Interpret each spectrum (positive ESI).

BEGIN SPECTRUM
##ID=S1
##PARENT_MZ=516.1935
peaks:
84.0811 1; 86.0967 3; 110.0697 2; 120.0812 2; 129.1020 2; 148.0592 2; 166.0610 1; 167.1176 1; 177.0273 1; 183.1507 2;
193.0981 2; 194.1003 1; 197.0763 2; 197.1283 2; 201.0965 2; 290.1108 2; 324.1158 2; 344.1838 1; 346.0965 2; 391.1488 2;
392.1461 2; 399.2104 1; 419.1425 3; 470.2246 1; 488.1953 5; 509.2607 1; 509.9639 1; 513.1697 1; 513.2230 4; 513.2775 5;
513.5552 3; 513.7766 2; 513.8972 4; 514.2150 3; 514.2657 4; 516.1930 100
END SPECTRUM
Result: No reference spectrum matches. Formula: undetermined. Mass differences fit CO to 488.1953. Fragments with one fitting formula: 167.1176 C9H15N2O+, 120.0812 C8H10N+, 86.0967 C5H12N+, 84.0811 C5H10N+. Often a marker: 120.0812 (phenylalanine immonium), 86.0967 (leucine or isoleucine immonium), 84.0811 (lysine or pipecolate immonium); isomers are possible. RT = 231 s

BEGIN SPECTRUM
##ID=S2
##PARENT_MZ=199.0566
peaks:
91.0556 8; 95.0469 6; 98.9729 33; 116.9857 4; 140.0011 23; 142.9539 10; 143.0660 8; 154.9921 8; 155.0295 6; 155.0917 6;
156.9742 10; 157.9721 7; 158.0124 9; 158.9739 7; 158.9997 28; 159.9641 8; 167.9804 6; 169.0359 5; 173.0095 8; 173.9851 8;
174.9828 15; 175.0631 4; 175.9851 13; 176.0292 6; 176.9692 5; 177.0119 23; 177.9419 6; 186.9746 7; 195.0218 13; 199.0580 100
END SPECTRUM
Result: Best ion formula, uncertain: C7H12NaO5+. Another ion of the same compound would help confirm this. Some main peaks are unassigned, so the spectrum may be mixed. RT = 238 s

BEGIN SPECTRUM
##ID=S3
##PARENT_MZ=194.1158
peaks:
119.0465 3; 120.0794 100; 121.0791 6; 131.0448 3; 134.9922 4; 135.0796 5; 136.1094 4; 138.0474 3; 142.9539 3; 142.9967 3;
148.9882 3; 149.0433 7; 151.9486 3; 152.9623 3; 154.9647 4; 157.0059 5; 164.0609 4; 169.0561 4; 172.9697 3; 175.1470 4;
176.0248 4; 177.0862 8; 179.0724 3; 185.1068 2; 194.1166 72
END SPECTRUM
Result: C11H16NO2+; most likely C11H15NO2 as [M+H]+. No structure assigned. A better scan would help confirm this. RT = 237 s.
Annotated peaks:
- 194.1166 = precursor
- 135.0796 = C9H11O+ (loss of C2H5NO)
- 120.0794 = C8H10N+ (loss of C3H6O2)

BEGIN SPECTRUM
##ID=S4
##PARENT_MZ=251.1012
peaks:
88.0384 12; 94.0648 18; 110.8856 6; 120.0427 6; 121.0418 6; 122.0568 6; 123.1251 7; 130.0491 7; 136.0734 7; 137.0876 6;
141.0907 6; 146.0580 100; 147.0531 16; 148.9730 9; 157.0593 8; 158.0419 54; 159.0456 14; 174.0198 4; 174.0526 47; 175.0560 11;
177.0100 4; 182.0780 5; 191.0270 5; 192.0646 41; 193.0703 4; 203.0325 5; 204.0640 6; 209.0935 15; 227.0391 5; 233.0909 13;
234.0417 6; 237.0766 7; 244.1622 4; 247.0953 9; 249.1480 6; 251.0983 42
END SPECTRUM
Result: Likely 2-acetamido-4-(2-aminophenyl)-4-oxobutanoic acid, CC(=O)NC(CC(=O)c1ccccc1N)C(=O)O or a close isomer (C12H14N2O4, [M+H]+). Class: Organooxygen compounds. RT = 238 s.
Annotated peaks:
- 251.0983 = precursor
- 233.0909 = C12H13N2O3+ (loss of H2O)
- 204.0640 = C11H10NO3+ (loss of CH5NO)
- 192.0646 = C10H10NO3+ (loss of C2H5NO)
- 174.0526 = C10H8NO2+ (loss of C2H7NO2)
- 157.0593 = C6H9N2O3+ (loss of C6H6O)
- 146.0580 = C9H8NO+ (loss of C3H7NO3)
- 141.0907 = C8H13O2+ (loss of C4H2N2O2)
- 130.0491 = C5H8NO3+ (loss of C7H7NO)
- 120.0427 = C7H6NO+ (loss of C5H9NO3)
- 94.0648 = C6H8N+ (loss of C6H7NO4)
- 88.0384 = C3H6NO2+ (loss of C9H9NO2)
Ranked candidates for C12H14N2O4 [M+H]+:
- 2-acetamido-4-(2-aminophenyl)-4-oxobutanoic acid, CC(=O)NC(CC(=O)c1ccccc1N)C(=O)O (0.36)
- other (0.64)

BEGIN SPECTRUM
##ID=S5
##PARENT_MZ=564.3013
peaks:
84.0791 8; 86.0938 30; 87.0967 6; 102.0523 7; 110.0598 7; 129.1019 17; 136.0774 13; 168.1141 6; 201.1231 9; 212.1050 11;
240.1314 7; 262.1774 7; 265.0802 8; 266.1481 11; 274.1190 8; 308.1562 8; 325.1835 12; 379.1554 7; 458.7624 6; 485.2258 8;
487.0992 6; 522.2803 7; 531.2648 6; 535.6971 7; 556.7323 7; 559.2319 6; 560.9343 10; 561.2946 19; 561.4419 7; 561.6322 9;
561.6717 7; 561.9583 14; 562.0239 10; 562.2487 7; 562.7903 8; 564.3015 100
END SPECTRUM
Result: Best ion formula, uncertain: C28H48NNaO7P+. A better scan would help confirm this. RT = 229 s

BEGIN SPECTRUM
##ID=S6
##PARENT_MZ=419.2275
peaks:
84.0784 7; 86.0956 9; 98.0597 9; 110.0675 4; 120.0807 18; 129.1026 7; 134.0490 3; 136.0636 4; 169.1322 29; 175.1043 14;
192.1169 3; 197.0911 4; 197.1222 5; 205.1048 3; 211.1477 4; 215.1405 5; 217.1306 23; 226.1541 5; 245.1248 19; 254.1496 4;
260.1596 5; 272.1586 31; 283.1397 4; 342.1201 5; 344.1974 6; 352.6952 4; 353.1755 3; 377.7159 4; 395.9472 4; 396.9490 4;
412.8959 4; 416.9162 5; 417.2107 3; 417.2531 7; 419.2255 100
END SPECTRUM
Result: Best ion formula, uncertain: C21H31N4O5+. RT = 239 s.
Annotated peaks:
- 419.2255 = precursor
- 344.1974 = C19H26N3O3+ (loss of C2H5NO2)
- 272.1586 = C12H22N3O4+ (loss of C9H9NO)
- 260.1596 = C11H22N3O4+ (loss of C10H9NO)
- 226.1541 = C11H20N3O2+ (loss of C10H11NO3)
- 217.1306 = C13H17N2O+
- 211.1477 = C16H19+
- 205.1048 = C9H17O5+
- 197.1222 = C5H17N4O4+
- 197.0911 = C9H13N2O3+
- 169.1322 = C9H17N2O+
- 129.1026 = C6H13N2O+
- 120.0807 = C8H10N+
- 98.0597 = C5H8NO+
- 86.0956 = C5H12N+

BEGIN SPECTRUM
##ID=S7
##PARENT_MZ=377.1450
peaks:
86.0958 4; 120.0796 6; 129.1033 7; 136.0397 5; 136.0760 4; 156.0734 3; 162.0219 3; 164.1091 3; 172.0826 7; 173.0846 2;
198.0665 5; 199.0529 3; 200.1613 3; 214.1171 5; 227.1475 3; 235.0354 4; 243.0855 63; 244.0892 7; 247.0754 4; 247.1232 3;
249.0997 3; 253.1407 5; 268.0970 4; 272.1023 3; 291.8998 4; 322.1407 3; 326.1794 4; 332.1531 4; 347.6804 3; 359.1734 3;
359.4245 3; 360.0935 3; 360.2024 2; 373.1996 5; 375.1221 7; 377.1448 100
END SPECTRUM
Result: [M+H]+ of C17H20N4O6; best candidate, uncertain: Riboflavin, Cc1cc2nc3c(=O)[nH]c(=O)nc-3n(CC(O)C(O)C(O)CO)c2cc1C. Class: Pteridines and derivatives. RT = 235 s.
Annotated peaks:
- 377.1448 = precursor
- 272.1023 = C14H14N3O3+ (loss of C3H7NO3)
- 268.0970 = C16H14NO3+ (loss of CH7N3O3)
- 253.1407 = C14H21O4+ (loss of C3N4O2)
- 249.0997 = C16H13N2O+ (loss of CH8N2O5)
- 235.0354 = C10H7N2O5+ (loss of C7H14N2O)
- 214.1171 = C9H16N3O3+ (loss of C8H5NO3)
- 136.0760 = C8H10NO+
- 136.0397 = C7H6NO2+
- 120.0796 = C8H10N+
- 86.0958 = C5H12N+
Ranked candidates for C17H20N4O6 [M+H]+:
- Riboflavin, Cc1cc2nc3c(=O)[nH]c(=O)nc-3n(CC(O)C(O)C(O)CO)c2cc1C (0.56)
- Cc1ccc2c(nc3c(=O)[nH]c(=O)nc-3n2CC(O)C(O)C(O)CO)c1C (0.06)
- other (0.38)

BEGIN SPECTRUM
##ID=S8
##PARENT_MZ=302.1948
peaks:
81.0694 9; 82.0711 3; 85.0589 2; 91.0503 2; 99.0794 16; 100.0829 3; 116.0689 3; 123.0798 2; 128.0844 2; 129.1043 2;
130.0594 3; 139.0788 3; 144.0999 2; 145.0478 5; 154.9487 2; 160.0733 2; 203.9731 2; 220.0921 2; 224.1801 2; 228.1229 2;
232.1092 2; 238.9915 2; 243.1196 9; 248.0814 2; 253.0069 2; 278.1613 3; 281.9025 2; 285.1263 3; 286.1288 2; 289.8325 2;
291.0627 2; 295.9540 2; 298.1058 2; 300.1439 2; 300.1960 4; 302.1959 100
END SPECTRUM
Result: C15H28NO5+; most likely C15H27NO5 as [M+H]+. No structure assigned. RT = 232 s

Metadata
Species: Mus musculus
Mass spectrometer: maXis
Sample metadata: health: autism spectrum disorder model
Data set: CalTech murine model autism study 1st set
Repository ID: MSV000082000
